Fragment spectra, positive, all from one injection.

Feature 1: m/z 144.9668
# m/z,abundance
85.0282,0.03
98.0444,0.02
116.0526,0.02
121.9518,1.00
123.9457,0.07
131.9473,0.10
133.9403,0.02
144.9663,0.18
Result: Reads as inorganic or metal-containing ion. Retention time: 9.0 min.

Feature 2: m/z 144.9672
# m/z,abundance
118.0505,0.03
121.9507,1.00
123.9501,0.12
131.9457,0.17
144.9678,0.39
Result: Reads as inorganic or metal-containing ion. Retention time: 9.0 min.

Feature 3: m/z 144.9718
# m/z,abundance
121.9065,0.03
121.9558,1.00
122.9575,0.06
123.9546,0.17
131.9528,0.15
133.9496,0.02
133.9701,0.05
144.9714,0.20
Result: Reads as inorganic or metal-containing ion. Retention time: 9.5 min.

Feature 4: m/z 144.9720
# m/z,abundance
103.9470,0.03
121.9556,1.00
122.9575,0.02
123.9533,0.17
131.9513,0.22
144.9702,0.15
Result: Reads as inorganic or metal-containing ion. Retention time: 9.5 min.

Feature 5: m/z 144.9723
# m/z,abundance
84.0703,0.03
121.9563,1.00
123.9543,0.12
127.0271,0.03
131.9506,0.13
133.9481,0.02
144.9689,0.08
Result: Reads as inorganic or metal-containing ion. Retention time: 9.5 min.

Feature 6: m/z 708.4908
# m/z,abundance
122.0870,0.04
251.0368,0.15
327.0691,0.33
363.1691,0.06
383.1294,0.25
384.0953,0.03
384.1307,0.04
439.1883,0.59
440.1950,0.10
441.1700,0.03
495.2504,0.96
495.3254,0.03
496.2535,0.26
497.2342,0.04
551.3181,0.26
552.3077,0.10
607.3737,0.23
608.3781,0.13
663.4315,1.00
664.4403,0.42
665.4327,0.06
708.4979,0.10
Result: Formula candidates: C40H71NO7P+, score 0.08. Mass differences fit C2H7N to 663.4315. Retention time: 9.6 min.

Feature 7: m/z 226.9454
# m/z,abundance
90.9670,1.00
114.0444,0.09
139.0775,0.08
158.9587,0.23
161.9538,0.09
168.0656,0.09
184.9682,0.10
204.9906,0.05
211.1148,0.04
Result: Reads as inorganic or metal-containing ion. A better scan would help confirm this. Retention time: 9.9 min.

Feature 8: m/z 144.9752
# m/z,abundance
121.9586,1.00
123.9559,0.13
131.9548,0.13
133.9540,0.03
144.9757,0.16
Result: Reads as inorganic or metal-containing ion. Retention time: 9.9 min.

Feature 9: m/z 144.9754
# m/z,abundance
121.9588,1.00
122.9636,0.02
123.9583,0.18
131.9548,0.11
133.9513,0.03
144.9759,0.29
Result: Reads as inorganic or metal-containing ion. Retention time: 10.0 min.

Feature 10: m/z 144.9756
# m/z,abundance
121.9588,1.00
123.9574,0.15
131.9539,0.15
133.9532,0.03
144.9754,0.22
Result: Reads as inorganic or metal-containing ion. Retention time: 10.0 min.

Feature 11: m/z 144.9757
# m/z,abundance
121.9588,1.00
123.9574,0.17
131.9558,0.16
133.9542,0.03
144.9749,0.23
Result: Reads as inorganic or metal-containing ion. Retention time: 10.0 min.

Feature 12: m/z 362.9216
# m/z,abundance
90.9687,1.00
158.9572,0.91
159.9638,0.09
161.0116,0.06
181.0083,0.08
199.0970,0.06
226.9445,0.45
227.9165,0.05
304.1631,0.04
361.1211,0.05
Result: Reads as inorganic or metal-containing ion. A better scan would help confirm this. Retention time: 10.0 min.

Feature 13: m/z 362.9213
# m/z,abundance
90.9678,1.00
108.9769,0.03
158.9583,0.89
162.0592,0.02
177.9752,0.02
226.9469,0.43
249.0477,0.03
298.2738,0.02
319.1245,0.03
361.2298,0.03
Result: Reads as inorganic or metal-containing ion. A better scan would help confirm this. Retention time: 10.0 min.

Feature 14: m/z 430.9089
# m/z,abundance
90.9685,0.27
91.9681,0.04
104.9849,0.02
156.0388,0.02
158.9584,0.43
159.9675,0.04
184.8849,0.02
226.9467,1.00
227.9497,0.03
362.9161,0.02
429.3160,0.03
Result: Reads as inorganic or metal-containing ion. Retention time: 10.0 min.

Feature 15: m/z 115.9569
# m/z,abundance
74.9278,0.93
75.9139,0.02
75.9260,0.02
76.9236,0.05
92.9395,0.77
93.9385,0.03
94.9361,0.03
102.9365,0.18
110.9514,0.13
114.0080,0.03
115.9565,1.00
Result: Reads as inorganic or metal-containing ion. Retention time: 10.0 min.

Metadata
Species named by the depositors: Homo sapiens
Instrument: maXis
Preparation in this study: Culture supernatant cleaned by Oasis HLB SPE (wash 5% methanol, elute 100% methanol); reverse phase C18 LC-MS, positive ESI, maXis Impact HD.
This injection: setting: aerobic; method: C18 reverse phase, positive ESI, maXis Impact HD; medium: tryptic soy broth; material: culture supernatant; extract: SPE, 100% methanol elution; strain: Actinomyces cardiffensis F0333
Project: HMP cultures full set
